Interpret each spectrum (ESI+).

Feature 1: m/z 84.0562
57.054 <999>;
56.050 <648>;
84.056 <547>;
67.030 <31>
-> Ion C3H6N3+, likely [M+H]+ of C3H5N3; structure open. Retention 16.1 min.

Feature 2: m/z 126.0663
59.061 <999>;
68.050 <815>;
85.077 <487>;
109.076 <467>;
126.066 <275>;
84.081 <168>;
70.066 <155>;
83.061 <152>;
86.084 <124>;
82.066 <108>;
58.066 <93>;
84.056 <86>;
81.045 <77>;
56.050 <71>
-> Ion C5H8N3O+, likely [M+H]+ of C5H7N3O; structure open. (p = 0.79). Retention 16.1 min.
Annotated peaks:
  m/z 56.050 C3H6N+ loss of C2H2N2O
  m/z 58.066 C3H8N+ loss of C2N2O
  m/z 59.061 C2H7N2+ loss of C3HNO
  m/z 68.050 C4H6N+ loss of CH2N2O
  m/z 70.066 C4H8N+ loss of CN2O
  m/z 81.045 C4H5N2+ loss of CH3NO
  m/z 83.061 C4H7N2+ loss of HNCO
  m/z 84.056 C3H6N3+ loss of C2H2O
  m/z 126.066 C5H8N3O+ precursor

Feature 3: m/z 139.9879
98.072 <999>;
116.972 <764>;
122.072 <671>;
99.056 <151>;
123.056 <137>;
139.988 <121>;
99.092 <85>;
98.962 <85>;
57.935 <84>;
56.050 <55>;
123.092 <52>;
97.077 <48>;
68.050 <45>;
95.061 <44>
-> Reads as inorganic or metal-containing ion. This scan alone may not settle the call. (p = 0.78). Retention 16.2 min.

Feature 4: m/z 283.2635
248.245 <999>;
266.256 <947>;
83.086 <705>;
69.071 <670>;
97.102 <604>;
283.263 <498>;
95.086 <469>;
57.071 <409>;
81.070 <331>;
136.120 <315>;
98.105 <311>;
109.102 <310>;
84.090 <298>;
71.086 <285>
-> The ion is C18H35O2+. Retention 16.2 min.

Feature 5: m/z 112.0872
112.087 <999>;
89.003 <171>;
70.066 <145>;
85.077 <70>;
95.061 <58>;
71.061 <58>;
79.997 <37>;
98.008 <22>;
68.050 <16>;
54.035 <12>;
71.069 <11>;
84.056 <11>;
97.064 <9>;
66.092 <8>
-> The ion is C5H10N3+. Likely class: Azoles. (p = 1.00). Retention 16.2 min.
Annotated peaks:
  m/z 54.035 C3H4N+ loss of C2H6N2
  m/z 68.050 C4H6N+ loss of CH4N2
  m/z 70.066 C4H8N+ loss of CH2N2
  m/z 71.061 C3H7N2+ loss of C2H3N
  m/z 84.056 C3H6N3+ loss of C2H4
  m/z 85.077 C4H9N2+ loss of HCN
  m/z 95.061 C5H7N2+ loss of NH3
  m/z 112.087 C5H10N3+ precursor

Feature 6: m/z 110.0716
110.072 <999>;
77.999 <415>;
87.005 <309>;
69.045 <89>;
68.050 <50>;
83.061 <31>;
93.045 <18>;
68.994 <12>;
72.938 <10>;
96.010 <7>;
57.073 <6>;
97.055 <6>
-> Tentative composition C5H8N3+. This scan alone may not settle the call. Retention 16.2 min.

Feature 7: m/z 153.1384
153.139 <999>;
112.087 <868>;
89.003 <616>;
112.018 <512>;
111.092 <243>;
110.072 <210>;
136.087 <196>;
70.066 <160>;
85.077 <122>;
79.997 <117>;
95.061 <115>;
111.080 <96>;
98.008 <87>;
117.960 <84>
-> Tentative composition C9H17N2+. Another ion of the same compound would help confirm this. Retention 16.2 min.

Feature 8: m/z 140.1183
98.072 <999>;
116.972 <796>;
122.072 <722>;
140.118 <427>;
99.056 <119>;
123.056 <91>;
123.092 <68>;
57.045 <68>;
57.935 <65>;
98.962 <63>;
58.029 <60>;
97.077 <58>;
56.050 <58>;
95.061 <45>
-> The ion is C7H14N3+. Retention 16.2 min.

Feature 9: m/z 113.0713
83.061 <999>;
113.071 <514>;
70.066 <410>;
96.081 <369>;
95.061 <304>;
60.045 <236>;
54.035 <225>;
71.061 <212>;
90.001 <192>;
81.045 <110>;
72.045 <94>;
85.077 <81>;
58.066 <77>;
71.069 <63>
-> Ion C5H9N2O+, likely [M+H]+ of C5H8N2O; structure open. (p = 0.75). Retention 16.2 min.
Annotated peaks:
  m/z 54.035 C3H4N+ loss of C2H5NO
  m/z 58.066 C3H8N+ loss of C2HNO
  m/z 60.045 C2H6NO+ loss of C3H3N
  m/z 70.066 C4H8N+ loss of HNCO
  m/z 71.061 C3H7N2+ loss of C2H2O
  m/z 72.045 C3H6NO+ loss of C2H3N
  m/z 81.045 C4H5N2+ loss of CH4O
  m/z 83.061 C4H7N2+ loss of CH2O
  m/z 85.077 C4H9N2+ loss of CO
  m/z 95.061 C5H7N2+ loss of H2O
  m/z 113.071 C5H9N2O+ precursor
Candidates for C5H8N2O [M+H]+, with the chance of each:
  3-(2-oxoethylamino)propanenitrile, N#CCCNCC=O (13%)
  2H-pyrimidin-1-ylmethanol, OCN1C=CC=NC1 (9%)
  not listed (78%)

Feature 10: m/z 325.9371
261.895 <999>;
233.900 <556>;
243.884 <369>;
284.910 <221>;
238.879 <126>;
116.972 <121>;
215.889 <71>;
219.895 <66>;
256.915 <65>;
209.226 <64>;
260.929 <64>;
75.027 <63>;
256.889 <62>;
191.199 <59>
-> Reads as inorganic or metal-containing ion. (p = 0.80). Retention 16.2 min.

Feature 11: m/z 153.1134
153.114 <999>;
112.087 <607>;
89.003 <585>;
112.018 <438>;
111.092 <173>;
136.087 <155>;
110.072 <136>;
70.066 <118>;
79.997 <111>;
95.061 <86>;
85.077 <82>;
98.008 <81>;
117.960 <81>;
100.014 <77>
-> The ion is C7H13N4+. Retention 16.3 min.

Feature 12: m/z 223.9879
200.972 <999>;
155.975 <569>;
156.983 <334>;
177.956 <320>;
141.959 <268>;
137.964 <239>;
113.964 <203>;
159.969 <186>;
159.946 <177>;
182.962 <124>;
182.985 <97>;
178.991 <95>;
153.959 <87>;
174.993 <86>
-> Reads as inorganic or metal-containing ion. (p = 0.80). Retention 16.3 min.

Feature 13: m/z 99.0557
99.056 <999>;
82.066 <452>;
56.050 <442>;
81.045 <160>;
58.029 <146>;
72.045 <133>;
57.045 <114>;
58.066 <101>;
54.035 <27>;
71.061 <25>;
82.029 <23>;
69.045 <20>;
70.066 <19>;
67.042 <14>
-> The ion is C4H7N2O+. (p = 0.99). Retention 16.3 min.
Annotated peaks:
  m/z 54.035 C3H4N+ loss of CH3NO
  m/z 56.050 C3H6N+ loss of HNCO
  m/z 57.045 C2H5N2+ loss of C2H2O
  m/z 58.029 C2H4NO+ loss of C2H3N
  m/z 69.045 C3H5N2+ loss of CH2O
  m/z 71.061 C3H7N2+ loss of CO
  m/z 72.045 C3H6NO+ loss of HCN
  m/z 81.045 C4H5N2+ loss of H2O
  m/z 82.029 C4H4NO+ loss of NH3
  m/z 99.056 C4H7N2O+ precursor

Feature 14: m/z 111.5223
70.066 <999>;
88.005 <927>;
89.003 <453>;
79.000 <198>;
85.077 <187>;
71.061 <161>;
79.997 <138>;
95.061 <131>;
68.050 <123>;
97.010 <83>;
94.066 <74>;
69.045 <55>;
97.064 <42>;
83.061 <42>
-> Unknown. Retention 16.3 min.

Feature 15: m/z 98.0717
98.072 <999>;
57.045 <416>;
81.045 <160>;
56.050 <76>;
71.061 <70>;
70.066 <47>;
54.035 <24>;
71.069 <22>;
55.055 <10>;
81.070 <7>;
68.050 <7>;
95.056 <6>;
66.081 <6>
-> Tentative composition C4H8N3+. (p = 0.90). Retention 16.3 min.
Annotated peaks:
  m/z 54.035 C3H4N+ loss of CH4N2
  m/z 56.050 C3H6N+ loss of CH2N2
  m/z 57.045 C2H5N2+ loss of C2H3N
  m/z 71.061 C3H7N2+ loss of HCN
  m/z 81.045 C4H5N2+ loss of NH3
  m/z 98.072 C4H8N3+ precursor

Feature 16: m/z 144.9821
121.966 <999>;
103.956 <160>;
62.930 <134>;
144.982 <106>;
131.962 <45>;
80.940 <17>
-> Reads as inorganic or metal-containing ion. (p = 0.80). Retention 16.3 min.

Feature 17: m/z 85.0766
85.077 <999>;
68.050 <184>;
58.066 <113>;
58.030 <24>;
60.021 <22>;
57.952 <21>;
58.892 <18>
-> Ion C4H9N2+, likely [M+H]+ of C4H8N2; structure open. (p = 0.83). Retention 16.3 min.
Annotated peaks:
  m/z 58.066 C3H8N+ loss of HCN
  m/z 68.050 C4H6N+ loss of NH3
  m/z 85.077 C4H9N2+ precursor

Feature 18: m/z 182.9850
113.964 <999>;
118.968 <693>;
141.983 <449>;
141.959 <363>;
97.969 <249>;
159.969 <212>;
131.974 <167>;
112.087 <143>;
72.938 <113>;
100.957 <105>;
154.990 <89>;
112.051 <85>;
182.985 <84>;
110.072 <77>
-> Reads as iron adduct ion (FeC5H7N2O2+). (p = 0.93). Retention 16.3 min.

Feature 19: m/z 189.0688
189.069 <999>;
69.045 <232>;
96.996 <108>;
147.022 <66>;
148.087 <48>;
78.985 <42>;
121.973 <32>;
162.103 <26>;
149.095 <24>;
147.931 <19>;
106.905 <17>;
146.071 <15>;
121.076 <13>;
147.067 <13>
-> Ion C7H13N2O2S+, likely [M+H]+ of C7H12N2O2S; structure open. This scan alone may not settle the call. (p = 0.80). Retention 16.3 min.
Annotated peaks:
  m/z 69.045 C3H5N2+
  m/z 78.985 CH3O2S+
  m/z 121.076 C7H9N2+ loss of H4O2S
  m/z 147.022 C4H7N2O2S+ loss of C3H6
  m/z 189.069 C7H13N2O2S+ precursor

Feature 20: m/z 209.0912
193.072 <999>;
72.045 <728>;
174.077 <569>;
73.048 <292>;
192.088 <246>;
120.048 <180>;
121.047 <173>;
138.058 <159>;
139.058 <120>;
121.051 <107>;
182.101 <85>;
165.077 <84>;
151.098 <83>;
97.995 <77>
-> Small ions: 151.098 C7H11N4+, 72.045 C3H6NO+. Retention 16.4 min.

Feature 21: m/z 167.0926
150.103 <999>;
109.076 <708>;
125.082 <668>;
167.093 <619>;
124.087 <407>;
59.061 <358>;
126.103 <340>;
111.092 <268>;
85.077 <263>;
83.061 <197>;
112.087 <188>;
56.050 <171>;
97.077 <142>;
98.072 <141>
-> Ion C7H11N4O+, likely [M+H]+ of C7H10N4O; structure open. (p = 0.88). Retention 16.4 min.
Annotated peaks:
  m/z 56.050 C3H6N+
  m/z 59.061 C2H7N2+
  m/z 83.061 C4H7N2+ loss of C3H4N2O
  m/z 85.077 C4H9N2+ loss of C3H2N2O
  m/z 97.077 C5H9N2+ loss of C2H2N2O
  m/z 98.072 C4H8N3+ loss of C3H3NO
  m/z 109.076 C6H9N2+ loss of CH2N2O
  m/z 111.092 C6H11N2+ loss of CN2O
  m/z 112.087 C5H10N3+ loss of C2HNO
  m/z 124.087 C6H10N3+ loss of HNCO
  m/z 125.082 C5H9N4+ loss of C2H2O
  m/z 167.093 C7H11N4O+ precursor
Candidates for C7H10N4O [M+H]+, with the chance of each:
  N-(4-amino-2-methylpyrimidin-5-yl)acetamide, CC(=O)Nc1cnc(C)nc1N (35%)
  4-amino-5-formamidomethyl-2-methylpyrimidine, Cc1ncc(CNC=O)c(N)n1 (4%)
  not listed (61%)

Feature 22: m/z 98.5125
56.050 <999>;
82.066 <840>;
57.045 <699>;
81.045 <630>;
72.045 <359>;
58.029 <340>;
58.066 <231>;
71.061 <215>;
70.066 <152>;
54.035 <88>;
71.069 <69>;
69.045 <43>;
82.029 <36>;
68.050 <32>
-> Not annotated. Retention 16.4 min.

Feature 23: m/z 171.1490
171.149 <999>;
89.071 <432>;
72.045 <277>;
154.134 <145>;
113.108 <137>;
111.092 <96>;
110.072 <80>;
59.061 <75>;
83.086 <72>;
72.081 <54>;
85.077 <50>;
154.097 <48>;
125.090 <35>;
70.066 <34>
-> Tentatively 3-Cyclohexyl-1,1-dimethylurea, CN(C)C(=O)NC1CCCCC1 (C9H18N2O, [M+H]+). (p = 0.65). Retention 16.4 min.
Annotated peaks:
  m/z 59.061 C2H7N2+
  m/z 70.066 C4H8N+
  m/z 72.045 C3H6NO+ loss of C6H13N
  m/z 72.081 C4H10N+ loss of C5H9NO
  m/z 83.086 C6H11+ loss of C3H8N2O
  m/z 85.077 C4H9N2+ loss of C5H10O
  m/z 89.071 C3H9N2O+ loss of C6H10
  m/z 111.092 C6H11N2+ loss of C3H8O
  m/z 113.108 C6H13N2+ loss of C3H6O
  m/z 171.149 C9H19N2O+ precursor
Candidates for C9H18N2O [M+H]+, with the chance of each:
  3-Cyclohexyl-1,1-dimethylurea, CN(C)C(=O)NC1CCCCC1 (65%)
  not listed (35%)

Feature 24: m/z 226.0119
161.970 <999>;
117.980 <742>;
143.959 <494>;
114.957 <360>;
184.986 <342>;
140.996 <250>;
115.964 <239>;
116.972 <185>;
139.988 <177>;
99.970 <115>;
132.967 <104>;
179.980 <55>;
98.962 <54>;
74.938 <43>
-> Reads as inorganic or metal-containing ion. (p = 0.80). Retention 16.4 min.

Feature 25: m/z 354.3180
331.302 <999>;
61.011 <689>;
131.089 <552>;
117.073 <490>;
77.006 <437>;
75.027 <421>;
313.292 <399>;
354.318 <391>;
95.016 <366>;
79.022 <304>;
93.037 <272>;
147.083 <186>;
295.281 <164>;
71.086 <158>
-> Small ions: 71.086 C5H11+. Retention 16.4 min.

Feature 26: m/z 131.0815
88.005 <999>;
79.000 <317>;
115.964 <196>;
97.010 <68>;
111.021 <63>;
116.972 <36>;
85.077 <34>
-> Tentative composition C5H11N2O2+. Another ion of the same compound would help confirm this. Some main peaks are unassigned, so the spectrum may be mixed. Retention 16.4 min.

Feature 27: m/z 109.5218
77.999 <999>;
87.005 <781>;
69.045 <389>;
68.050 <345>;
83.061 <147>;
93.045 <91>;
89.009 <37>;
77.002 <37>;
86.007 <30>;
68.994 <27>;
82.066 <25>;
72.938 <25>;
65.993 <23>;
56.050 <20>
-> Unassigned. Retention 16.4 min.

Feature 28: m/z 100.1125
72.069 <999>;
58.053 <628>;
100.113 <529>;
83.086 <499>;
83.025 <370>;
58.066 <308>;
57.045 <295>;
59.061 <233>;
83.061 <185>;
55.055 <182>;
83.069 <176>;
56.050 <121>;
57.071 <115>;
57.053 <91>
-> Tentative composition C6H14N+. This scan alone may not settle the call. Retention 16.4 min.

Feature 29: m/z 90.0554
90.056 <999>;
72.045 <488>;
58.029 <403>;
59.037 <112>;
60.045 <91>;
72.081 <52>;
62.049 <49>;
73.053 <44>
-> Ion C3H8NO2+, likely [M+H]+ of C3H7NO2; structure open. (p = 0.88). Retention 16.5 min.
Annotated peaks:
  m/z 58.029 C2H4NO+ loss of CH4O
  m/z 60.045 C2H6NO+ loss of CH2O
  m/z 72.045 C3H6NO+ loss of H2O
  m/z 90.056 C3H8NO2+ precursor
Candidates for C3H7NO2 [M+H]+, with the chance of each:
  Alanine, CC(N)C(=O)O (22%)
  methoxyacetamide, COCC(N)=O (3%)
  2-aminocyclopropane-1,1-diol, NC1CC1(O)O (3%)
  not listed (72%)

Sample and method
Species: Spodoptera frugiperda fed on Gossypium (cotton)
Acquired on: Q Exactive
Preparation in this study: C18 reversed-phase UPLC on a Thermo Q Exactive, positive polarity, data-dependent MS/MS.
Method: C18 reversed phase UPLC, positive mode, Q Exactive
Material: larval midgut content
Data set: Massive Cotton pos gutcontent faeces
